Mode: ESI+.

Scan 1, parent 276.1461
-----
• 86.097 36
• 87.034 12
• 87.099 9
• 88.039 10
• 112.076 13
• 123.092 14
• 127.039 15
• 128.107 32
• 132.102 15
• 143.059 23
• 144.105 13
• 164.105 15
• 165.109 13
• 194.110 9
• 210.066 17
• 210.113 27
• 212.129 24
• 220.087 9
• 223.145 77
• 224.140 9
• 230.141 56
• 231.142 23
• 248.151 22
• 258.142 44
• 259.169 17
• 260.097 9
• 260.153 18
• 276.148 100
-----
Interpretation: Precursor loses CO to 248.151, CH2O2 to 230.141, CH2O2 + H2O to 212.129. Fragments with one fitting formula: 128.107 C7H14NO+, 127.039 C6H7O3+, 123.092 C7H11N2+, 112.076 C6H10NO+, 88.039 C3H6NO2+, 86.097 C5H12N+. Possible markers: 86.097 (leucine or isoleucine immonium). No confident formula. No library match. It comes off at 37 s.

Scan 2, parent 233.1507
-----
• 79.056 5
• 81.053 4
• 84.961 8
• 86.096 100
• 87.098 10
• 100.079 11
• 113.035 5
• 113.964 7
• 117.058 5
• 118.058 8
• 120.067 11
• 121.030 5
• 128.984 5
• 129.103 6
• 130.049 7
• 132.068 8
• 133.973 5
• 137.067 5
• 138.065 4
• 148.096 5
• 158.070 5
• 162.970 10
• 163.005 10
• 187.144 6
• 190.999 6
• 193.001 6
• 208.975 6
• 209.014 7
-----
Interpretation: Ion C10H21N2O4+, likely [M+H]+ of C10H20N2O4; structure open. It comes off at 37 s.

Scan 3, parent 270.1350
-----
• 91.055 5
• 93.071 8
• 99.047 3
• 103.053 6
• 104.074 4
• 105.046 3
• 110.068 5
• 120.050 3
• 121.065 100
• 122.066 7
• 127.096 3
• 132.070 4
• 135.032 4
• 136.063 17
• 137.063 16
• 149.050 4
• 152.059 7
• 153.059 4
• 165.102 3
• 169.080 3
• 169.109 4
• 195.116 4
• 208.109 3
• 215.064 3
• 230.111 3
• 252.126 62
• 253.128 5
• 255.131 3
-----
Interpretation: Composition C13H20NO5+; not identified further. This scan alone may not settle the call. Confidence 0.93. It comes off at 38 s.
Peak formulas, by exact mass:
121.065: C8H9O+
93.071: C7H9+
91.055: C7H7+

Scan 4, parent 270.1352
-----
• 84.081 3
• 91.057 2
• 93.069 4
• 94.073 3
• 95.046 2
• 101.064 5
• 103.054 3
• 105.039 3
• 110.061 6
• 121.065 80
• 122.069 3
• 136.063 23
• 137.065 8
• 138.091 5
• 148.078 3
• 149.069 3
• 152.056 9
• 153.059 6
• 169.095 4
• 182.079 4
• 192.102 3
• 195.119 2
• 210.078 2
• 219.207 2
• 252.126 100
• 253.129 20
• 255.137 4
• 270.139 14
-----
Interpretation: Composition C13H20NO5+; not identified further. This scan alone may not settle the call. It comes off at 39 s.

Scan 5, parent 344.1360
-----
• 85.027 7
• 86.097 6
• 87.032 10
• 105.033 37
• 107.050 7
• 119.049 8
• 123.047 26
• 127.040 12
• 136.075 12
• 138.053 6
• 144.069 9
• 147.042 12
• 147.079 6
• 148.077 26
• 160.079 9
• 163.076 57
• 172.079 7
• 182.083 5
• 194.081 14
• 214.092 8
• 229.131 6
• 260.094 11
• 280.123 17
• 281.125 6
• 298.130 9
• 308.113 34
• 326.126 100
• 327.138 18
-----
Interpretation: [M+H]+ of C15H21NO8; a weak lead is N-Fructosyl tyrosine, O=C(O)C(Cc1ccc(O)cc1)NCC1(O)OC(CO)C(O)C1O or something close to it. Likely class: Carboxylic acids and derivatives. Confidence 0.66. It comes off at 39 s.
Candidates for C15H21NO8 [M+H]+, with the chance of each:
N-(1-deoxy-fructopyranos-1-yl)-tyrosine betaine, O=C(O)C(Cc1ccc(O)cc1)NCC1(O)OCC(O)C(O)C1O (17%)
N-Fructosyl tyrosine, O=C(O)C(Cc1ccc(O)cc1)NCC1(O)OC(CO)C(O)C1O (9%)
not listed (74%)
Peak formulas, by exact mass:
326.126: C15H20NO7+ (H2O lost)
308.113: C15H18NO6+ (2 H2O lost)
298.130: C14H20NO6+ (CH2O2 lost)
260.094: C14H14NO4+ (CH8O4 lost)
214.092: C6H16NO7+
194.081: C10H12NO3+
163.076: C10H11O2+
148.077: C9H10NO+
127.040: C6H7O3+
119.049: C8H7O+
107.050: C7H7O+
105.033: C7H5O+
86.097: C5H12N+

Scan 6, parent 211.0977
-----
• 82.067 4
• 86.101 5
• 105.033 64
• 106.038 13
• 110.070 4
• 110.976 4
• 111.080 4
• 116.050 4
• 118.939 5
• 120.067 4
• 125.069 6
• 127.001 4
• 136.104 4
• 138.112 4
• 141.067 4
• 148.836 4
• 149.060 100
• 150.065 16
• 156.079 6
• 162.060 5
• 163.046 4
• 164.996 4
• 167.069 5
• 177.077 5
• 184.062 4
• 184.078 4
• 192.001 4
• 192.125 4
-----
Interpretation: Likely 2-(2-Hydroxyethoxy)ethyl benzoate, O=C(OCCOCCO)c1ccccc1 (C11H14O4, [M+H]+). Likely class: Benzene and substituted derivatives. This scan alone may not settle the call. Confidence 0.77. It comes off at 39 s.
Candidates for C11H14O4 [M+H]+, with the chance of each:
2-(2-Hydroxyethoxy)ethyl benzoate, O=C(OCCOCCO)c1ccccc1 (77%)
not listed (23%)
Peak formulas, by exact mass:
149.060: C9H9O2+ (C2H6O2 lost)
111.080: C7H11O+
105.033: C7H5O+ benzoyl

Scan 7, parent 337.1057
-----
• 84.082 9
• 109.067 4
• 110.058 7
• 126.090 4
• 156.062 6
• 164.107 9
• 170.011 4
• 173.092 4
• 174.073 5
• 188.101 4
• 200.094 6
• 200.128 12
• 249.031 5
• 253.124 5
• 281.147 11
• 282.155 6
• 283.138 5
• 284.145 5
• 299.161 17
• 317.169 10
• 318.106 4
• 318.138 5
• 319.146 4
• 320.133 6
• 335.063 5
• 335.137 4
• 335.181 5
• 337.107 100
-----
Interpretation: Fragments with one fitting formula: 173.092 C7H13N2O3+. No confident formula. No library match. It comes off at 40 s.

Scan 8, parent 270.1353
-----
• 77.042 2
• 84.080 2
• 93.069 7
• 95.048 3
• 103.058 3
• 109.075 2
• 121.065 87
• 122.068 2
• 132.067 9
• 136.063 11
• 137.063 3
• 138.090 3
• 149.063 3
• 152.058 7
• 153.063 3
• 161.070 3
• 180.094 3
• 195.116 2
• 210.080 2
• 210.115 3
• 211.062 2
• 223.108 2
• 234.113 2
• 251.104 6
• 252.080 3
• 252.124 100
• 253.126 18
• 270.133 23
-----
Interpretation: Tentative composition C13H20NO5+. This scan alone may not settle the call. Confidence 0.81. It comes off at 41 s.
Peak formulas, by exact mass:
270.133: C13H20NO5+ precursor
252.124: C13H18NO4+ (H2O lost)
121.065: C8H9O+
93.069: C7H9+

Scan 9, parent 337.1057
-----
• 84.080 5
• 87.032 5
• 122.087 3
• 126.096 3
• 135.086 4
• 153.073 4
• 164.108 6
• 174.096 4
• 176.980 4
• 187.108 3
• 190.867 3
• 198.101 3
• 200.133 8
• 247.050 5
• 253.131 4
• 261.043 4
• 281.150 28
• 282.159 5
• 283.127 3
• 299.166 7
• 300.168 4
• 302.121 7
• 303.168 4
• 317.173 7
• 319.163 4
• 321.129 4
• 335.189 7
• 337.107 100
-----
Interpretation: Fragments with one fitting formula: 164.108 C10H14NO+. No confident formula. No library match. It comes off at 41 s.

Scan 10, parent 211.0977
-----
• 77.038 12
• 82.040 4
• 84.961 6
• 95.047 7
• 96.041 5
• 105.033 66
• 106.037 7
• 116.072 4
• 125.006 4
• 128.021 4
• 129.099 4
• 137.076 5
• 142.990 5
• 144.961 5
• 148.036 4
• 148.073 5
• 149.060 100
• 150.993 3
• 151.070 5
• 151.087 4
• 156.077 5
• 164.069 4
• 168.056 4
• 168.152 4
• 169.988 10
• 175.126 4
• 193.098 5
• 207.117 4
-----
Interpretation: Tentative composition C11H15O4+. Confidence 0.59. It comes off at 41 s.
Candidates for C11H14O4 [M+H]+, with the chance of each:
2-(2-Hydroxyethoxy)ethyl benzoate, O=C(OCCOCCO)c1ccccc1 (21%)
2-(methoxymethoxy)ethyl benzoate, COCOCCOC(=O)c1ccccc1 (3%)
not listed (76%)
Peak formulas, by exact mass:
149.060: C9H9O2+ (C2H6O2 lost)
77.038: C6H5+

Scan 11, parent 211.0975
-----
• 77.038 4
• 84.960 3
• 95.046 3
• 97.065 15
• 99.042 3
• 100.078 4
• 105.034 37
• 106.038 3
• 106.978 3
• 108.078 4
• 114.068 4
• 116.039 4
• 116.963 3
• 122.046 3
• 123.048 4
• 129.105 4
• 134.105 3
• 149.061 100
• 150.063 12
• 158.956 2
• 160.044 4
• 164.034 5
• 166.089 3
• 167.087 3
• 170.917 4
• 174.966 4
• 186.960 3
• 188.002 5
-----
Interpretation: Composition C11H15O4+; not identified further. This scan alone may not settle the call. It comes off at 42 s.

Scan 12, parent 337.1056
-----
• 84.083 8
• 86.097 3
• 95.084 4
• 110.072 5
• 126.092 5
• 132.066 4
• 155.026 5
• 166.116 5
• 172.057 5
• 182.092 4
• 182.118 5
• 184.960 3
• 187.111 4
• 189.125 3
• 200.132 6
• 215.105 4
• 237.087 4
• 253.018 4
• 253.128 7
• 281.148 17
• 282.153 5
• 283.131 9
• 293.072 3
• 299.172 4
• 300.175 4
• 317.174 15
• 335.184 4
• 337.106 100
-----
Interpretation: Fragments with one fitting formula: 132.066 C5H10NO3+, 126.092 C7H12NO+, 86.097 C5H12N+. Possible markers: 86.097 (leucine or isoleucine immonium). No confident formula. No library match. It comes off at 42 s.

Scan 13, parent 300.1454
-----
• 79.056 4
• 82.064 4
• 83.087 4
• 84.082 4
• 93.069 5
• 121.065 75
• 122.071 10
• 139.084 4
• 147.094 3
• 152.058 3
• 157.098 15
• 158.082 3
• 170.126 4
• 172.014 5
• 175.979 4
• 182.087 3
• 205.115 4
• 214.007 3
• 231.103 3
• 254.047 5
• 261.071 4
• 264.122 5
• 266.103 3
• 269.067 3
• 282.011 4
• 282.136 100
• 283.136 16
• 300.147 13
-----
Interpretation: Tentative composition C14H22NO6+. This scan alone may not settle the call. It comes off at 43 s.

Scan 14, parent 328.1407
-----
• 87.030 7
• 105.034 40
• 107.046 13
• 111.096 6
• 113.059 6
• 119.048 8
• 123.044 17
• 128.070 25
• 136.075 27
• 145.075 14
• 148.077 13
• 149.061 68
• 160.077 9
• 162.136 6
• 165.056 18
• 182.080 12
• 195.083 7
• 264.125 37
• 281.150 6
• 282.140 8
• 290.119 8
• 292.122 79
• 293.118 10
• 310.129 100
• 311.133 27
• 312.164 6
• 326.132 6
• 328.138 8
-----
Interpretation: Tentative composition C15H22NO7+. Confidence 0.60. It comes off at 43 s.
Peak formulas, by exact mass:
310.129: C15H20NO6+ (H2O lost)
264.125: C14H18NO4+ (CH2O2 + H2O lost)
160.077: C10H10NO+
148.077: C9H10NO+
136.075: C8H10NO+
123.044: C7H7O2+
105.034: C7H5O+

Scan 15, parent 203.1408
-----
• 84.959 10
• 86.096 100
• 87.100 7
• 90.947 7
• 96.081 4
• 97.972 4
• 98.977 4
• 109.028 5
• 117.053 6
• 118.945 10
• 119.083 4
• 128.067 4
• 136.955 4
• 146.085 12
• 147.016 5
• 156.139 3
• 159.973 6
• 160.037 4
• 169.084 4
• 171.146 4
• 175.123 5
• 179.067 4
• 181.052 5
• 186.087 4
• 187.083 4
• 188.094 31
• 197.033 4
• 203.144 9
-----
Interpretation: Ion C9H19N2O3+, likely [M+H]+ of C9H18N2O3; structure open. This scan alone may not settle the call. Confidence 0.77. It comes off at 43 s.
Candidates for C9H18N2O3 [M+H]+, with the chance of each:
Leu-ala, CC(C)CC(N)C(=O)NC(C)C(=O)O (17%)
not listed (83%)
Peak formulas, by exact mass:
109.028: C6H5O2+ (C3H14N2O lost)
86.096: C5H12N+

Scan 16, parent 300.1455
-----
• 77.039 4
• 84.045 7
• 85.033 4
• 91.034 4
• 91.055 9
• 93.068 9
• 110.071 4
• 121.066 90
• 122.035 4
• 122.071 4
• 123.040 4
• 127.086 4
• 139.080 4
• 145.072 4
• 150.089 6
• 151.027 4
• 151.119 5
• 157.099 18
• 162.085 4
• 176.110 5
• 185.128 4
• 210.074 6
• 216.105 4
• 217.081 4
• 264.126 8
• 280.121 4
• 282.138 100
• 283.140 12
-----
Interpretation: Tentative composition C14H22NO6+. This scan alone may not settle the call. It comes off at 44 s.

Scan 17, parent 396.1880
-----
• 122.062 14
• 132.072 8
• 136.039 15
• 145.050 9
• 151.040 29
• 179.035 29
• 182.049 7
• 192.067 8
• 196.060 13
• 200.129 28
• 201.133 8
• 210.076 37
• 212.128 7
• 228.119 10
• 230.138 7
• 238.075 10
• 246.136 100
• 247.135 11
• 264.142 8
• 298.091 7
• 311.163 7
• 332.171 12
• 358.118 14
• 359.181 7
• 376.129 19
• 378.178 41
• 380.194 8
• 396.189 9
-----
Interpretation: Precursor loses H2O to 378.178, CH2O2 + H2O to 332.171. No confident formula. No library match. It comes off at 44 s.

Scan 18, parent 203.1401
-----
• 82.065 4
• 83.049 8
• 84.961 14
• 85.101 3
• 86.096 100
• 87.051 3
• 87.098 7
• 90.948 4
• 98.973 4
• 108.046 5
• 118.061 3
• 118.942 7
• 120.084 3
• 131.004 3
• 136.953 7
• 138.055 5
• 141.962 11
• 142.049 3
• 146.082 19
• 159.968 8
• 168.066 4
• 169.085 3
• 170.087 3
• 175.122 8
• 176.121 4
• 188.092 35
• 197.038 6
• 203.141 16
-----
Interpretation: Ion C9H19N2O3+, likely [M+H]+ of C9H18N2O3; structure open. Likely class: Carboxylic acids and derivatives. Confidence 0.83. It comes off at 45 s.
Candidates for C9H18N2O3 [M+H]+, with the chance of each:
Leu-ala, CC(C)CC(N)C(=O)NC(C)C(=O)O (22%)
not listed (78%)
Peak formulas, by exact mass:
203.141: C9H19N2O3+ precursor
146.082: C6H12NO3+ (C3H7N lost)
86.096: C5H12N+
83.049: C5H7O+

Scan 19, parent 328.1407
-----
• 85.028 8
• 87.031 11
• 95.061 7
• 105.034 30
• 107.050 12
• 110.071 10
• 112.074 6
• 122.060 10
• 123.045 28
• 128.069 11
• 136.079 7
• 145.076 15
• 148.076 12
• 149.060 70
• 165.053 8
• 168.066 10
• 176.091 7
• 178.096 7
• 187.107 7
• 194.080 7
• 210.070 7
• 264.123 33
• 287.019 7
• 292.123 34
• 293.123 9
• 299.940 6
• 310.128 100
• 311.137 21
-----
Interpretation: Tentative composition C15H22NO7+. Confidence 0.83. It comes off at 45 s.
Peak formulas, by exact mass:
311.137: C15H21NO6+•
310.128: C15H20NO6+ (H2O lost)
264.123: C14H18NO4+ (CH2O2 + H2O lost)
168.066: C8H10NO3+
149.060: C9H9O2+
148.076: C9H10NO+
123.045: C7H7O2+
122.060: C7H8NO+
107.050: C7H7O+
105.034: C7H5O+
85.028: C4H5O2+

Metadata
Source: Homo sapiens
Acquired on: maXis
Recent antibiotic use: <1 month
Material: stool
Extract: ethanol extraction
Project: CMI - UVA Fecal Metabolomics 10.11.2018
Repository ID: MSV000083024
